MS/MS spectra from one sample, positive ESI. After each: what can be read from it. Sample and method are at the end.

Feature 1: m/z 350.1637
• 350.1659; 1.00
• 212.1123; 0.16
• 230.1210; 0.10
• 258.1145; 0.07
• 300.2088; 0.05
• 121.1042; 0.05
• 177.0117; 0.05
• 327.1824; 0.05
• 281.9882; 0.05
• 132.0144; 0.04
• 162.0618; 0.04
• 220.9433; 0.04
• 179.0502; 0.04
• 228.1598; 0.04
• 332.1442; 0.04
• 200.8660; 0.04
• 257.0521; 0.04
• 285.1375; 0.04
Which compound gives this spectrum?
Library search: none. No formula scored well. RT 141 s.

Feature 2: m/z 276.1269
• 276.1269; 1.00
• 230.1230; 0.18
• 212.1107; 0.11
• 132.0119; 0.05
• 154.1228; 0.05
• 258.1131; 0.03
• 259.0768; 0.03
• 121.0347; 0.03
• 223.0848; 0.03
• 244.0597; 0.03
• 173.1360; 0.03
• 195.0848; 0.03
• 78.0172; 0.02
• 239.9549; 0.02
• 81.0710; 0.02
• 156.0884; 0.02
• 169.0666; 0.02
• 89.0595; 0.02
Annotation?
Tentative composition C12H22NO4S+. RT 145 s.

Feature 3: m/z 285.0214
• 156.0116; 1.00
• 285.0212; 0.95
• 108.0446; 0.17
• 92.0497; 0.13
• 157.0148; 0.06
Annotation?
[M+H]+ of C10H9ClN4O2S; best candidate, uncertain: Sulfachloropyridazine, Nc1ccc(S(=O)(=O)Nc2ccc(Cl)nn2)cc1. Class: Benzene and substituted derivatives. RT 148 s.
Peaks:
92.0497 = C6H6N+ loss of C4H4ClN3O2S
108.0446 = C6H6NO+ loss of C4H4ClN3OS
156.0116 = C6H6NO2S+ loss of C4H4ClN3
285.0212 = C10H10ClN4O2S+ (precursor)
Structure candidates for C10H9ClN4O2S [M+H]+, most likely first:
Sulfachloropyridazine, Nc1ccc(S(=O)(=O)Nc2ccc(Cl)nn2)cc1, p=65%
Sulfaclozine, Nc1ccc(S(=O)(=O)Nc2cncc(Cl)n2)cc1, p=4%
something else, p=31%

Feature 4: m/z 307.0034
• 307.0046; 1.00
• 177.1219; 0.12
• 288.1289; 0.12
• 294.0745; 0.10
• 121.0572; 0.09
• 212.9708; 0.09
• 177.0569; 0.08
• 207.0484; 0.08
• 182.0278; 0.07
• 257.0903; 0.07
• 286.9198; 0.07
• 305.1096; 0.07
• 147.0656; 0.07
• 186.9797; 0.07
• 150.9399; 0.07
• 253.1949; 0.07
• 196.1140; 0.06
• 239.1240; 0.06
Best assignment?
The ion is C10H9ClN4NaO2S+. This ion alone may not settle the call. RT 148 s.

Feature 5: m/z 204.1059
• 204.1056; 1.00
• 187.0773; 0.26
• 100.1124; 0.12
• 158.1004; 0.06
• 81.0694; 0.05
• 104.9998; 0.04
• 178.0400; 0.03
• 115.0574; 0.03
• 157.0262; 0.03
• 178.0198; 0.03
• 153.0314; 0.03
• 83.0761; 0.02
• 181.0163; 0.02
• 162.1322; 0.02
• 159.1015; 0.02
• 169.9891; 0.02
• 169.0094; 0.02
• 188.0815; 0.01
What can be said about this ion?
Tentative composition C9H18NO2S+. This spectrum alone may not be enough to confirm it. RT 151 s.

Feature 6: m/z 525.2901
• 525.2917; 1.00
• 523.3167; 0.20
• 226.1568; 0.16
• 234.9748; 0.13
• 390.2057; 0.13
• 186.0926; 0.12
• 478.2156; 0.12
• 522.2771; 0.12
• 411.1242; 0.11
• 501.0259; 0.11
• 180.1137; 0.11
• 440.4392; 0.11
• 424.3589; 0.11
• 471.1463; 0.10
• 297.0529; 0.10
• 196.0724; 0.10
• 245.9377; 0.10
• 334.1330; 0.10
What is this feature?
Tentative composition C22H46NaO12+. This ion alone may not settle the call. RT 151 s.

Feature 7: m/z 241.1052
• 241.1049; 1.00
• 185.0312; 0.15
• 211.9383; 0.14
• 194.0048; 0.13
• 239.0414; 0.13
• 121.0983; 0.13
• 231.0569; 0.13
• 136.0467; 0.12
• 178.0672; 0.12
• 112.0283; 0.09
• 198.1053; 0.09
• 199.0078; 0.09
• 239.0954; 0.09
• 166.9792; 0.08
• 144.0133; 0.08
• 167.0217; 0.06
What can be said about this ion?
Tentative composition C10H18NaO5+. This ion alone may not settle the call. RT 154 s.

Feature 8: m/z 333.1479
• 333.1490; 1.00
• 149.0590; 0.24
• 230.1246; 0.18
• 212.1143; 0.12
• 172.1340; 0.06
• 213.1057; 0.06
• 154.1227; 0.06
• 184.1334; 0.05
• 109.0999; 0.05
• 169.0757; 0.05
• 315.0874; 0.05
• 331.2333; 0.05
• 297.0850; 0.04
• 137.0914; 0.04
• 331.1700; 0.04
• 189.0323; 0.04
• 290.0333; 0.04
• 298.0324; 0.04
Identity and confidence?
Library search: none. No formula scored well. Low-mass fragments fit 172.1340 C9H18NO2+. RT 161 s.

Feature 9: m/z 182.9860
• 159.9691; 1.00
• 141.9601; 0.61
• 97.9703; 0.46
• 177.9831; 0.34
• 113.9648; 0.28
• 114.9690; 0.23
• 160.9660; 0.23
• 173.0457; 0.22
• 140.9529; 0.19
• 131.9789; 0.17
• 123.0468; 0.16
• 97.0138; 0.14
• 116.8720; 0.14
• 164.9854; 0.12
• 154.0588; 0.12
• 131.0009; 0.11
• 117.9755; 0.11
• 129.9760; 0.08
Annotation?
Reads as inorganic or metal-containing ion. RT 162 s.

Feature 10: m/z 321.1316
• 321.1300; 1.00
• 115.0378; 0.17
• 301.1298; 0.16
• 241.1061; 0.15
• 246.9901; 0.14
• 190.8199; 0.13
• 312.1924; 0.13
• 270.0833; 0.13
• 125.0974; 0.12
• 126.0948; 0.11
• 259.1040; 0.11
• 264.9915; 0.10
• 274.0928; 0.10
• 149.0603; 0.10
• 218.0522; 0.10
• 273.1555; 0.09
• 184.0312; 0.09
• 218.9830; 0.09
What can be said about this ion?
Tentative composition C15H22NaO6+. This ion alone may not settle the call. RT 166 s.

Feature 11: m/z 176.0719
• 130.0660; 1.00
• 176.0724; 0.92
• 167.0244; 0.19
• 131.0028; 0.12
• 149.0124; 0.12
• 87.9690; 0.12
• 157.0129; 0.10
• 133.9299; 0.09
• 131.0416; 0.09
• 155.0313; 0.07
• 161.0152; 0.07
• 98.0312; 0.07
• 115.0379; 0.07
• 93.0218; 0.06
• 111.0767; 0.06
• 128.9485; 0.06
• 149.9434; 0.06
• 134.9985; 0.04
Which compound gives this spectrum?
Likely formula C10H9NO2 ([M+H]+, ion C10H10NO2+). This scan alone may not settle the call. RT 169 s.
Peaks:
130.0660 = C9H8N+ loss of CH2O2
176.0724 = C10H10NO2+ (precursor)
Structure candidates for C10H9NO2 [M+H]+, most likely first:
Indole-3-acetic acid, O=C(O)Cc1c[nH]c2ccccc12, p=18%
something else, p=82%

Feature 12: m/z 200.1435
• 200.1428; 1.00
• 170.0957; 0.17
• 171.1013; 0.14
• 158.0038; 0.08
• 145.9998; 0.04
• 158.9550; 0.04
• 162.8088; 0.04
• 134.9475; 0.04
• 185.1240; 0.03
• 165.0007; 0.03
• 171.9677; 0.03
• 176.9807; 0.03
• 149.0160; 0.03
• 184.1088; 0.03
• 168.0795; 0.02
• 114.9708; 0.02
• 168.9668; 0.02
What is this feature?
The ion is C14H18N+. This scan alone may not settle the call. RT 175 s.

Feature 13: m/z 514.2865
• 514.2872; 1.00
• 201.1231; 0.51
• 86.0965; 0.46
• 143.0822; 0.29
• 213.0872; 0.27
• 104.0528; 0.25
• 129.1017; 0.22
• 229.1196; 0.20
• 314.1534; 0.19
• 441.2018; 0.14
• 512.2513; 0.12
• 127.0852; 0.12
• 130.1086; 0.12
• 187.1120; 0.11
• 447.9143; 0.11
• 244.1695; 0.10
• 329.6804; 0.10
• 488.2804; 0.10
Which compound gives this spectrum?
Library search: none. No formula scored well. Low-mass fragments fit 143.0822 C6H11N2O2+, 86.0965 C5H12N+. Commonly read as 86.0965 (leucine or isoleucine immonium), though other structures fit. RT 179 s.

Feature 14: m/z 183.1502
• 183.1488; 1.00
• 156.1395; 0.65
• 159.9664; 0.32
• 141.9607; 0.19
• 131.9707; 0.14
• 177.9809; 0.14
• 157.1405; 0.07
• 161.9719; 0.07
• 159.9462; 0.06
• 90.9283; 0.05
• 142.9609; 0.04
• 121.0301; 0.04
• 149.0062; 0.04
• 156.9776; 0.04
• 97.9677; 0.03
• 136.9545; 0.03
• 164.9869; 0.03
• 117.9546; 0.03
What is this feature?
Likely formula C10H18N2O ([M+H]+, ion C10H19N2O+). RT 184 s.

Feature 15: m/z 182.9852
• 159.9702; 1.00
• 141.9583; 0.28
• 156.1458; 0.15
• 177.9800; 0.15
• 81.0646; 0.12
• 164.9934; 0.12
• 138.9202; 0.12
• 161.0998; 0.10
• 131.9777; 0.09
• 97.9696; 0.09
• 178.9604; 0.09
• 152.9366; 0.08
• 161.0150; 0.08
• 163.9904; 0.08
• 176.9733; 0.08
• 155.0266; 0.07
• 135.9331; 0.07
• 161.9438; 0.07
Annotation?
Reads as inorganic or metal-containing ion. RT 189 s.

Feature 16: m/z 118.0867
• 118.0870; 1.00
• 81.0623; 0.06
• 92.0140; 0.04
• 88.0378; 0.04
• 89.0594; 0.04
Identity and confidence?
The ion is C5H12NO2+. RT 198 s.

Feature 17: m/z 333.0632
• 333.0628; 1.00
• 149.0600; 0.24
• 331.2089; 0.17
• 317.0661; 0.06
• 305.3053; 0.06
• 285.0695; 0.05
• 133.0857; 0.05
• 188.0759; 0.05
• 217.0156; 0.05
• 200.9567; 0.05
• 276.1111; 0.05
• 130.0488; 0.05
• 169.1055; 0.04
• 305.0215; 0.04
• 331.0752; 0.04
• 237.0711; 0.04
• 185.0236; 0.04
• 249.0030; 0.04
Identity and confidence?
Tentative composition C12H14N4NaO4S+. This ion alone may not settle the call. RT 199 s.

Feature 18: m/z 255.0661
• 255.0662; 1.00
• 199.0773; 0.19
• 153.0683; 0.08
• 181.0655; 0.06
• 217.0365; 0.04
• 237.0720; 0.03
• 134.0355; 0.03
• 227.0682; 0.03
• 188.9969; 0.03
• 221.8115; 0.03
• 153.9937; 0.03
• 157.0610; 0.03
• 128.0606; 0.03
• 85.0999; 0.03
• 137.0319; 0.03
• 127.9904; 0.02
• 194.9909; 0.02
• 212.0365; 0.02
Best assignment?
The ion is C15H11O4+. RT 199 s.

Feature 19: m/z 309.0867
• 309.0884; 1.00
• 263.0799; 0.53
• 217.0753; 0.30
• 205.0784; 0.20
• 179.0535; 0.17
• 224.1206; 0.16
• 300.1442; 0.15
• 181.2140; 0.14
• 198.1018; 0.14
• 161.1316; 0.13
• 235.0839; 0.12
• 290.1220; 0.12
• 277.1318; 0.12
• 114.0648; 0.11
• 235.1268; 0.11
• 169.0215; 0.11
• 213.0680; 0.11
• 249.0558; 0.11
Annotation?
Tentative composition C17H13N2O4+. RT 213 s.

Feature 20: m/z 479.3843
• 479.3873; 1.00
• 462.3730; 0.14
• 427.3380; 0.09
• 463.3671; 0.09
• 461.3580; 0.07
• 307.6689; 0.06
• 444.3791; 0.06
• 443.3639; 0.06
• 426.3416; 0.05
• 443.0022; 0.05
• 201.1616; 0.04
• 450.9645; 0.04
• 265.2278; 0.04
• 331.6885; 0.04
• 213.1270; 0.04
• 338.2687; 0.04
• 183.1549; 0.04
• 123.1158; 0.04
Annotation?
Tentative composition C28H51N2O4+. This scan alone may not settle the call. RT 213 s.

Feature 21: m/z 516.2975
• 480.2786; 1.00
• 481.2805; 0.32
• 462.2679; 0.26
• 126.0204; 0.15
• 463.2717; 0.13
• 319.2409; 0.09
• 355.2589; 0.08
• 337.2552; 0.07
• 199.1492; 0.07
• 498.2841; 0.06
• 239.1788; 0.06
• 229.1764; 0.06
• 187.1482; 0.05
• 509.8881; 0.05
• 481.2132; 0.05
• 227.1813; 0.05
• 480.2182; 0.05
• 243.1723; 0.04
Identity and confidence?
Likely formula C26H45NO7S ([M+H]+, ion C26H46NO7S+). This scan alone may not settle the call. RT 216 s.
Peaks:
187.1482 = C14H19+
199.1492 = C15H19+
227.1813 = C17H23+
462.2679 = C26H40NO4S+ loss of 3 H2O
480.2786 = C26H42NO5S+ loss of 2 H2O

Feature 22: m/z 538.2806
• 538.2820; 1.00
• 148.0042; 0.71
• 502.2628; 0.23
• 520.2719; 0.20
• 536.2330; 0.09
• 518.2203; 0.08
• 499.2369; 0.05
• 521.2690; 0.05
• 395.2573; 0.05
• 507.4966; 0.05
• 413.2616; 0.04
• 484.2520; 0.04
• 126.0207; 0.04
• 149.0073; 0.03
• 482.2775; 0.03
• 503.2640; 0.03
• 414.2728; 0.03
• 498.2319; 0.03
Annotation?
Likely formula C26H45NO7S ([M+Na]+, ion C26H45NNaO7S+). Class: Steroids and steroid derivatives. This scan alone may not settle the call. RT 219 s.
Peaks:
520.2719 = C26H43NNaO6S+ loss of H2O
538.2820 = C26H45NNaO7S+ (precursor)
Structure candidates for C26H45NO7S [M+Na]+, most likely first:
taurohyocholic acid, CC(CCC(=O)NCCS(=O)(=O)O)C1CCC2C3C(O)C(O)C4CC(O)CCC4(C)C3CCC12C, p=30%
CC(CCC(=O)NCCS(=O)(=O)O)C1CCC2C3C(O)CC4CC(O)CCC4(C)C3C(O)CC12C, p=3%
CC(CCC(=O)NCCS(=O)(=O)O)C1CCC2C3CC(O)C4CC(O)CCC4(C)C3CC(O)C12C, p=3%
something else, p=64%

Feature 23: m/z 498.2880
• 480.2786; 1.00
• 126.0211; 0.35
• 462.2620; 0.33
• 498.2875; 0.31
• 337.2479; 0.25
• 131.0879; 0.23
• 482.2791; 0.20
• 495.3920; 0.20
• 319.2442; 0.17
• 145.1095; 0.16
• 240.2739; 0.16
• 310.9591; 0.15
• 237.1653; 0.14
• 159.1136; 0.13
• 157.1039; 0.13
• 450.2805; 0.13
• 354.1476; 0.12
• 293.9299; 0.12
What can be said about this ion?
The ion is C26H44NO6S+. This scan alone may not settle the call. RT 221 s.

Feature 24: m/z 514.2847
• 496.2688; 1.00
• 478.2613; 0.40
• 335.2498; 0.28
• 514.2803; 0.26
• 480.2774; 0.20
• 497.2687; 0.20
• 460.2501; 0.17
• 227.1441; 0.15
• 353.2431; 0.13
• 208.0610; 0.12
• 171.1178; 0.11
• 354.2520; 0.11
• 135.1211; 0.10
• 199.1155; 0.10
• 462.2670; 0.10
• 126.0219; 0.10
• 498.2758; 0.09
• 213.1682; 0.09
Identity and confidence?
Likely formula C26H43NO7S ([M+H]+, ion C26H44NO7S+). RT 224 s.

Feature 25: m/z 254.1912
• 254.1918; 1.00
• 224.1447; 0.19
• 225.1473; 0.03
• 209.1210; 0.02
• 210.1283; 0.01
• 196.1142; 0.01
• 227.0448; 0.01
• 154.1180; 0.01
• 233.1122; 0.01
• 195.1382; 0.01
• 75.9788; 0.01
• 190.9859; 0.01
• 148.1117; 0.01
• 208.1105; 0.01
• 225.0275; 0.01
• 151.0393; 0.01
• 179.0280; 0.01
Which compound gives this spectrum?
Tentative composition C18H24N+. This scan alone may not settle the call. RT 229 s.
Peaks:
210.1283 = C15H16N+ loss of C3H8
224.1447 = C16H18N+ loss of C2H6
254.1918 = C18H24N+ (precursor)

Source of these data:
Organism: Mus musculus
Mass spectrometer: maXis
Preparation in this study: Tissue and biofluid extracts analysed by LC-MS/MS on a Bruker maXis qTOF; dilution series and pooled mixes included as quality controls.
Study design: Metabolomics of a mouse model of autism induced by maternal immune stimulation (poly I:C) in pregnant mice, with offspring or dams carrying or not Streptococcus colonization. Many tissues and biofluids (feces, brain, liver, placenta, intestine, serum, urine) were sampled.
Treatment: poly I:C, Streptococcus
Material: small intestine
Data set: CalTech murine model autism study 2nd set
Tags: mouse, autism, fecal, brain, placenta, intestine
